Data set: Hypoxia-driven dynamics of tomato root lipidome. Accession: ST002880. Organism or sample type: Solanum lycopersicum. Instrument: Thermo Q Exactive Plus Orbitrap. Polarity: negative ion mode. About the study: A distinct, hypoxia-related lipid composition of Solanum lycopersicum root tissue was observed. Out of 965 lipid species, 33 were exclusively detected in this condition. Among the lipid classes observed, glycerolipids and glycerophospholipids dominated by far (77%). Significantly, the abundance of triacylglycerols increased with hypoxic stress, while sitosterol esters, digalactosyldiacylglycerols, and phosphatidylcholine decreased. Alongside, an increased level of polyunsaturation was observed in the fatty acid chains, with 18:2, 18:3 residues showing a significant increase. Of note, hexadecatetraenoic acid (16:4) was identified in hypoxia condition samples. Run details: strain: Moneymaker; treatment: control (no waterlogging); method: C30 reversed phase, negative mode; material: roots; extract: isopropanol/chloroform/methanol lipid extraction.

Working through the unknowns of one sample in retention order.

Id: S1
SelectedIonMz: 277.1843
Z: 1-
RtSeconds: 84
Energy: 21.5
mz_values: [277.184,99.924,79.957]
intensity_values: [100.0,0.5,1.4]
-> Tentative composition C14H29O3S-. This scan alone may not settle the call. (p = 0.70).
Candidates for C14H30O3S [M-H]-, with the chance of each: tetradecane-1-sulfonic acid, CCCCCCCCCCCCCCS(=O)(=O)O, p=22%; none of these, p=78%

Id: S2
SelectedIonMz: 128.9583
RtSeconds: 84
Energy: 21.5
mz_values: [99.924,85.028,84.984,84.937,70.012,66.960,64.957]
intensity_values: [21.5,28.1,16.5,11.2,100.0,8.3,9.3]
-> Reads as inorganic or metal-containing ion. This scan alone may not settle the call. (p = 0.78) The spectrum may be mixed.

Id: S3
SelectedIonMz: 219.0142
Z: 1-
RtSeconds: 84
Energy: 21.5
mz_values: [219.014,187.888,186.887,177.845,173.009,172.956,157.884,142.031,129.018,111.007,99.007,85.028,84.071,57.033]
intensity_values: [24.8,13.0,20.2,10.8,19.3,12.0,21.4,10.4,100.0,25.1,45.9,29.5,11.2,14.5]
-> Tentative composition C7H7O8-.

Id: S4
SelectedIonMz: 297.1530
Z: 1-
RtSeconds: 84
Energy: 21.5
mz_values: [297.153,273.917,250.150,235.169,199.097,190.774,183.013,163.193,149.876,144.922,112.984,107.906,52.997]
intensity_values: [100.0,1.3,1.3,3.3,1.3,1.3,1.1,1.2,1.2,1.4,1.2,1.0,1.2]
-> Tentative composition C16H25O3S-. This scan alone may not settle the call.

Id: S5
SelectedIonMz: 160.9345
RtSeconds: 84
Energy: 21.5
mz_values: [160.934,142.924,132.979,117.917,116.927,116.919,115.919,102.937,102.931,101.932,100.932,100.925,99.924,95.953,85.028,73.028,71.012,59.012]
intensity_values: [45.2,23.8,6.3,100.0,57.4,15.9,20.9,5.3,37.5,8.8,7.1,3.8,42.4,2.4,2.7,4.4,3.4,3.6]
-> Reads as inorganic or metal-containing ion. (p = 0.80) The spectrum may be mixed.

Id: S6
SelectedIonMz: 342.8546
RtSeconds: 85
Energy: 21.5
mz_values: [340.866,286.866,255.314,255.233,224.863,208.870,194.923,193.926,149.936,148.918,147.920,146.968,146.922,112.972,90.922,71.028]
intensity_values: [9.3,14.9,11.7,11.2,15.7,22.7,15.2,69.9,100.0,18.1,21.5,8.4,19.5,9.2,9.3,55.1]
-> Reads as inorganic or metal-containing ion. (p = 0.80)

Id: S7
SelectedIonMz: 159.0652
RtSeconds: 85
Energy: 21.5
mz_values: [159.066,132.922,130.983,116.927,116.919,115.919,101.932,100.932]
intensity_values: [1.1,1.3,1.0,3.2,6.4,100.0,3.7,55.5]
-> Reads as inorganic or metal-containing ion. (p = 0.80) The spectrum may be mixed.

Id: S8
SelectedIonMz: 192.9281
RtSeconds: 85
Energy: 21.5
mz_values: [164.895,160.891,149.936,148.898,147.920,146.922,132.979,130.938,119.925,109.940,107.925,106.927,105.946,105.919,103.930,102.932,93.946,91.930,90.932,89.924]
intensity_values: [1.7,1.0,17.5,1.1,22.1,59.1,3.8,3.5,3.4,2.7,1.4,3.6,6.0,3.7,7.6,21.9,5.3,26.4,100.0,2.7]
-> Reads as inorganic or metal-containing ion. (p = 0.80)

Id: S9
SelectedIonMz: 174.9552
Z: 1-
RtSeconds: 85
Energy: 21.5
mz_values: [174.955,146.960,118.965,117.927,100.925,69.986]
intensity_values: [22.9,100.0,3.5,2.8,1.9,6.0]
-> Reads as inorganic or metal-containing ion. (p = 0.80)

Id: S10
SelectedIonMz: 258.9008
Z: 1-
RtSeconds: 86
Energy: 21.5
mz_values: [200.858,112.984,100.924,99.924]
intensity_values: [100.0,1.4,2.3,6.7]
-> Reads as inorganic or metal-containing ion. This scan alone may not settle the call. (p = 0.78)

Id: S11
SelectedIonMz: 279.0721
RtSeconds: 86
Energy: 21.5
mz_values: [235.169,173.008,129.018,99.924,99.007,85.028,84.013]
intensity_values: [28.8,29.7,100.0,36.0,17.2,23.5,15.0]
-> Composition C10H15O9-; not identified further.

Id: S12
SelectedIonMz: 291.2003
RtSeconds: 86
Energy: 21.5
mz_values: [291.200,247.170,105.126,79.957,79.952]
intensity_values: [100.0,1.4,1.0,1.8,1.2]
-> Tentative composition C15H31O3S-. This scan alone may not settle the call.

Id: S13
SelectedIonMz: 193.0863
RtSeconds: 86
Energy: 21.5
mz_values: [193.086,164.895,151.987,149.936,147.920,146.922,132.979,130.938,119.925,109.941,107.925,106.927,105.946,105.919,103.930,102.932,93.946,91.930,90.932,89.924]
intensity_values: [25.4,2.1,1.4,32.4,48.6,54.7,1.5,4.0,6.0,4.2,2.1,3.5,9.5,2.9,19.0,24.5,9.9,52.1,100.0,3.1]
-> Reads as inorganic or metal-containing ion. (p = 0.80) The spectrum may be mixed.

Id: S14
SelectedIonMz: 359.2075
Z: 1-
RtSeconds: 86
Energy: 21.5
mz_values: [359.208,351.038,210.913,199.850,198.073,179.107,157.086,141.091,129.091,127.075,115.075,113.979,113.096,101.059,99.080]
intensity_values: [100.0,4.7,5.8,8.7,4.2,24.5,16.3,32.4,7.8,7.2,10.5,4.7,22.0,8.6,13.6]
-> Tentative composition C18H31O7-.

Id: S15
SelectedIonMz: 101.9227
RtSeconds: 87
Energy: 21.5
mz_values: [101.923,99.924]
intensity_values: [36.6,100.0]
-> Reads as inorganic or metal-containing ion. This scan alone may not settle the call. (p = 0.78) The spectrum may be mixed.

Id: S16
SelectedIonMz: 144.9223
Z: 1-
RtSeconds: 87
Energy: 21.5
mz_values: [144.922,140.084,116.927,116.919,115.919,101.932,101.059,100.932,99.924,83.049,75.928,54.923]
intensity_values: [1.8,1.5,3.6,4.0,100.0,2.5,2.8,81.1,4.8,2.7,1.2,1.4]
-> Reads as inorganic or metal-containing ion. (p = 0.80)

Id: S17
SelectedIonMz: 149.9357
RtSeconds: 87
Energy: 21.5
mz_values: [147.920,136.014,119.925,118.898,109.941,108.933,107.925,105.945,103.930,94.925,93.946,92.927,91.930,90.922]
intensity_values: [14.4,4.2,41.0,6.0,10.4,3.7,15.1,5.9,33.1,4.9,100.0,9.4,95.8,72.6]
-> Reads as inorganic or metal-containing ion. (p = 0.80)

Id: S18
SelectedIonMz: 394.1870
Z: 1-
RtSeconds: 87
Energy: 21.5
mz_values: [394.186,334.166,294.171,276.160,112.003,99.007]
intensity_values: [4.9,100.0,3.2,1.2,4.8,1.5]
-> Tentative composition C20H28NO7-. (p = 0.78).
Peak formulas, by exact mass: m/z 334.166 C18H24NO5- (C2H4O2 lost); m/z 394.186 precursor

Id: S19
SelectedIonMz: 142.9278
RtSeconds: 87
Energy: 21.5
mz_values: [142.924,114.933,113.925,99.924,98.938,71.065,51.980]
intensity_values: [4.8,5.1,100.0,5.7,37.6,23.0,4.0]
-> Reads as inorganic or metal-containing ion. (p = 0.80)

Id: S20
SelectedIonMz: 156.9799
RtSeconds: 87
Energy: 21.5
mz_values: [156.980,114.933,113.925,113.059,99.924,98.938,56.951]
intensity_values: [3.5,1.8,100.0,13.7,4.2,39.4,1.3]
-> Reads as inorganic or metal-containing ion. (p = 0.80)

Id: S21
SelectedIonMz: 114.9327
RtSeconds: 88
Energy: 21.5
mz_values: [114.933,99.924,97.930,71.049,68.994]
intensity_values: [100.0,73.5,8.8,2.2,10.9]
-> Reads as inorganic or metal-containing ion. This scan alone may not settle the call. (p = 0.78)

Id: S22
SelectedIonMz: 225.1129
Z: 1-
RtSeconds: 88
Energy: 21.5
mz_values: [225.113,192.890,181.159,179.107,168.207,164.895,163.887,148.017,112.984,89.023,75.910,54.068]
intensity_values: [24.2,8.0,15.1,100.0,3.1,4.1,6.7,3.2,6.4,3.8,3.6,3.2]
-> Tentative composition C12H17O4-. This scan alone may not settle the call. (p = 0.83).
Peak formulas, by exact mass: m/z 179.107 C11H15O2- (CH2O2 lost); m/z 225.113 precursor
